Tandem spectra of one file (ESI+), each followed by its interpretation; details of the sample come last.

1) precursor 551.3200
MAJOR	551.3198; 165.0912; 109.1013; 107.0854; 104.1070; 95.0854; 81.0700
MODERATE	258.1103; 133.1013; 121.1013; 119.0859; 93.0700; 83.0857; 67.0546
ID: By mass alone: 104.1070 C5H14NO+, 95.0854 C7H11+, 81.0700 C6H9+. Observed at 277 s.

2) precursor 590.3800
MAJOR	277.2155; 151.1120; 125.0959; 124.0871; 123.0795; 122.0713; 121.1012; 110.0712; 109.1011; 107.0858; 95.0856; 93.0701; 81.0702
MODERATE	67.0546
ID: Ranked ion formulas (unconfirmed): C32H52N3O7+ (score 0.10, explains 100%). By mass alone: 109.1011 C8H13+, 95.0856 C7H11+, 81.0702 C6H9+. Observed at 280 s.

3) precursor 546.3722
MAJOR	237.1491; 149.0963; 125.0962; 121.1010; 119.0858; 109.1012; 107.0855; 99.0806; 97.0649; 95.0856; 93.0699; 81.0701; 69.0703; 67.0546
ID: By mass alone: 109.1012 C8H13+, 95.0856 C7H11+, 81.0701 C6H9+. Observed at 280 s.

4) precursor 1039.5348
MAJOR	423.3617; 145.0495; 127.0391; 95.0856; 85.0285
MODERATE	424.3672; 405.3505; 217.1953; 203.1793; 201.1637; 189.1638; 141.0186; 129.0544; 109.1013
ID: By mass alone: 109.1013 C8H13+, 95.0856 C7H11+, 85.0285 C4H5O2+. Observed at 283 s.

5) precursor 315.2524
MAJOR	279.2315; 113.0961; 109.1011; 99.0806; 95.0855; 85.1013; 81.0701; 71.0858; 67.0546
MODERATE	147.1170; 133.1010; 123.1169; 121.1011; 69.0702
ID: Assigned ions: 279.2315 C18H31O2+, 113.0961 C7H13O+, 109.1011 C8H13+, 95.0855 C7H11+, 81.0701 C6H9+, 67.0546 C5H7+. C18H35O4+; most likely C18H34O4 as [M+H]+. No structure assigned. Estimated probability 0.93. Observed at 290 s.

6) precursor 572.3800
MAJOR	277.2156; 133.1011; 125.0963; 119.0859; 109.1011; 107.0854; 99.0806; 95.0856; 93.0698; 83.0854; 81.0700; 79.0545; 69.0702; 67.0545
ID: Fragment formulas: 95.0856 C7H11+, 81.0700 C6H9+. Best ion formula, uncertain: C30H54NO9+. Estimated probability 0.56. Observed at 293 s.

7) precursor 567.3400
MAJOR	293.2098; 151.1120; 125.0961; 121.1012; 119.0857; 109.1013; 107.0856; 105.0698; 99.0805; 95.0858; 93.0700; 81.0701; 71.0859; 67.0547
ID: By mass alone: 95.0858 C7H11+, 81.0701 C6H9+, 67.0547 C5H7+. Observed at 295 s.

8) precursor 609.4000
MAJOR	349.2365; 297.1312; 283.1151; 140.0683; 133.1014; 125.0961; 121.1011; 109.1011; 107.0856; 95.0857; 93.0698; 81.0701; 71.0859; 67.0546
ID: By mass alone: 95.0857 C7H11+, 81.0701 C6H9+, 67.0546 C5H7+. Observed at 297 s.

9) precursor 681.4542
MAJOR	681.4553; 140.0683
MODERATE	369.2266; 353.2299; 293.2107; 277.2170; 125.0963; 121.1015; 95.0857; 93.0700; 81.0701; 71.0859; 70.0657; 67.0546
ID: By mass alone: 95.0857 C7H11+, 81.0701 C6H9+, 67.0546 C5H7+. Observed at 299 s.

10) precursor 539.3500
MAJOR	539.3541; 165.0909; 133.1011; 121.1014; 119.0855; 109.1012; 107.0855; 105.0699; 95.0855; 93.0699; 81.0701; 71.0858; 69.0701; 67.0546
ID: By mass alone: 109.1012 C8H13+, 95.0855 C7H11+, 81.0701 C6H9+. Observed at 303 s.

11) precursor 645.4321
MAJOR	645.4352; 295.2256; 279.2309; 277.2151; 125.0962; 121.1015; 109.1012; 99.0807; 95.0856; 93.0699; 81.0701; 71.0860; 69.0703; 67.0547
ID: Ranked ion formulas (unconfirmed): C38H61O8+ (score 0.46, explains 100%); C33H61N2O10+ (score 0.24, explains 100%); C45H57O3+ (score 0.19, explains 100%). By mass alone: 95.0856 C7H11+, 81.0701 C6H9+, 67.0547 C5H7+. Observed at 314 s.

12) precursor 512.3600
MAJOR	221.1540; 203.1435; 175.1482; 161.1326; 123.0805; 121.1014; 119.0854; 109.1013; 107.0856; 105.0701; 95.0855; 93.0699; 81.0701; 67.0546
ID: Ranked ion formulas (unconfirmed): C28H50NO7+ (score 0.26, explains 100%). By mass alone: 161.1326 C12H17+, 95.0855 C7H11+, 81.0701 C6H9+. Observed at 317 s.

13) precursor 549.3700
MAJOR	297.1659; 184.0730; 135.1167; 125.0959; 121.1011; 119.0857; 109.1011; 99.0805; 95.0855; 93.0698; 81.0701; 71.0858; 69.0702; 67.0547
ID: Ranked ion formulas (unconfirmed): C34H49N2O4+ (score 0.09, explains 96%). By mass alone: 95.0855 C7H11+, 81.0701 C6H9+, 71.0858 C5H11+. Observed at 317 s.

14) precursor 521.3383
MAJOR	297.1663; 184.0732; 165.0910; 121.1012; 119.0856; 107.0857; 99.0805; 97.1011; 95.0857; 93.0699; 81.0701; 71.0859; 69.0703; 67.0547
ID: By mass alone: 95.0857 C7H11+, 93.0699 C7H9+, 81.0701 C6H9+. Observed at 318 s.

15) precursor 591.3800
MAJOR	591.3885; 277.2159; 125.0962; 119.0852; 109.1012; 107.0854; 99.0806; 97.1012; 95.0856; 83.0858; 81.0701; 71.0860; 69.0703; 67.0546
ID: By mass alone: 95.0856 C7H11+, 81.0701 C6H9+, 71.0860 C5H11+. Observed at 318 s.

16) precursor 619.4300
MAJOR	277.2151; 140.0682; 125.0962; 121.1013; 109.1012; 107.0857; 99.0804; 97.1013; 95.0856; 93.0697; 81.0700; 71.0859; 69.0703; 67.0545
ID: By mass alone: 107.0857 C8H11+, 95.0856 C7H11+, 81.0700 C6H9+. Observed at 319 s.

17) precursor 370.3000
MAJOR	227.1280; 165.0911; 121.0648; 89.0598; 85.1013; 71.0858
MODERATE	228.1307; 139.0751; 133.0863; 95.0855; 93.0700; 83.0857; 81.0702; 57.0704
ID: By mass alone: 89.0598 C4H9O2+, 85.1013 C6H13+, 71.0858 C5H11+. Observed at 325 s.

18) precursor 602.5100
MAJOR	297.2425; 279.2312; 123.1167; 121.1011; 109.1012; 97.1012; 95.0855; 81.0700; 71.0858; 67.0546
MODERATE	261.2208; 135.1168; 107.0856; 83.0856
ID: A weak lead: FA 18:3 methyl ester, C19H32O2, [2M+NH4]+. Another ion of the same compound would help confirm this. Estimated probability 0.57. Observed at 326 s.

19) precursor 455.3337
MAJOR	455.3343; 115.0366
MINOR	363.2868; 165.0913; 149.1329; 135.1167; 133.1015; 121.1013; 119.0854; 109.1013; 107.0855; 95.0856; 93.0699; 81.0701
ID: C24H48NaO6+; most likely C24H48O6 as [M+Na]+. No structure assigned. Class: Fatty Acyls. A better scan would help confirm this. Estimated probability 0.93. Observed at 328 s.

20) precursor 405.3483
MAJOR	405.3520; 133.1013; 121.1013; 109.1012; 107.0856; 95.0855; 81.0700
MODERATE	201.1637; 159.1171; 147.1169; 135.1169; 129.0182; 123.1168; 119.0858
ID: Best ion formula, uncertain: C30H45+. A better scan would help confirm this. Estimated probability 0.79. Observed at 329 s.

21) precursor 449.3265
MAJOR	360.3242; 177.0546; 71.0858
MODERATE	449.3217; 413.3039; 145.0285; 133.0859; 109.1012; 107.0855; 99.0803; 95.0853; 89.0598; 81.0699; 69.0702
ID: Assigned ions: 177.0546 C10H9O3+, 95.0853 C7H11+, 81.0699 C6H9+, 71.0858 C5H11+. Best ion formula, uncertain: C27H45O5+. Estimated probability 0.87. Observed at 331 s.
Ranked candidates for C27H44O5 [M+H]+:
- Digitogenin, CC1CCC2(OC1)OC1C(O)C3C4CCC5CC(O)C(O)CC5(C)C4CCC3(C)C1C2C (21%)
- other (79%)

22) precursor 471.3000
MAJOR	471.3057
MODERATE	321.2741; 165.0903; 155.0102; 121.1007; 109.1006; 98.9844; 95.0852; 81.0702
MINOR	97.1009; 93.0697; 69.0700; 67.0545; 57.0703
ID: By mass alone: 109.1006 C8H13+, 95.0852 C7H11+, 81.0702 C6H9+. Observed at 333 s.

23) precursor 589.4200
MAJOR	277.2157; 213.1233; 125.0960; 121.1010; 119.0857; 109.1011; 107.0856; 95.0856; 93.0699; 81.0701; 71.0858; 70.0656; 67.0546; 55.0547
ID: Ranked ion formulas (unconfirmed): C34H57N2O6+ (score 0.59, explains 100%). The first would be C34H56N2O6 as [M+H]+. If C34H57N2O6+: fragment formulas: 277.2157 C18H29O2+, 213.1233 C10H17N2O3+, 95.0856 C7H11+, 81.0701 C6H9+, 71.0858 C5H11+, 67.0546 C5H7+. Observed at 333 s.

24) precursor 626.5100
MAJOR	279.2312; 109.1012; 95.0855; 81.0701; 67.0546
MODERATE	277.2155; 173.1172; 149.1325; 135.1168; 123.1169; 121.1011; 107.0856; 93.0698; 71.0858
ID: Ranked ion formulas (unconfirmed): C40H68NO4+ (score 0.18, explains 100%). By mass alone: 95.0855 C7H11+, 81.0701 C6H9+, 67.0546 C5H7+. Observed at 334 s.

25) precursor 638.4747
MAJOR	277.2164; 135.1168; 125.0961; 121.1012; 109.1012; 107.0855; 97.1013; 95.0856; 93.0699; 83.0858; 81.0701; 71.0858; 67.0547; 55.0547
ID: Ranked ion formulas (unconfirmed): C33H69NO8P+ (score 0.22, explains 100%); C40H64NO5+ (score 0.08, explains 100%). By mass alone: 97.1013 C7H13+, 95.0856 C7H11+, 81.0701 C6H9+. Observed at 338 s.

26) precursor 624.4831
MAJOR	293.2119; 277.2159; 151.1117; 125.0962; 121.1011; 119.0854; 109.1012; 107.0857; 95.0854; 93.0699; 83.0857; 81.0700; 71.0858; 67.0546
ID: Ranked ion formulas (unconfirmed): C36H66NO7+ (score 0.59, explains 100%). If C36H66NO7+: assigned ions: 277.2159 C18H29O2+, 95.0854 C7H11+, 81.0700 C6H9+, 67.0546 C5H7+. Observed at 340 s.

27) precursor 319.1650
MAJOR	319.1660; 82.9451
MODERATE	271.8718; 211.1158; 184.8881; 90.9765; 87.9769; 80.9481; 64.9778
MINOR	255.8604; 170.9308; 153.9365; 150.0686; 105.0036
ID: Best ion formula, uncertain: C18H19N6+. Another ion of the same compound would help confirm this. Much of the strong signal is not assigned to this ion. Observed at 457 s.

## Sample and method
Source: Mus musculus
Instrument: Q Exactive
Preparation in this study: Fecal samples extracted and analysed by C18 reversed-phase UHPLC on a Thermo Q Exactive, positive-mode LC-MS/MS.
Method: C18 RP UHPLC, Q Exactive, positive mode
Medium: regular chow diet
Strain: C57BL/6N
Latitude and longitude as deposited: 42.06 N, 87.67 W
Treatment: control (no sleep disruption)
Material: feces
Time: before sleep disruption
Data set: ONR MouseStudy
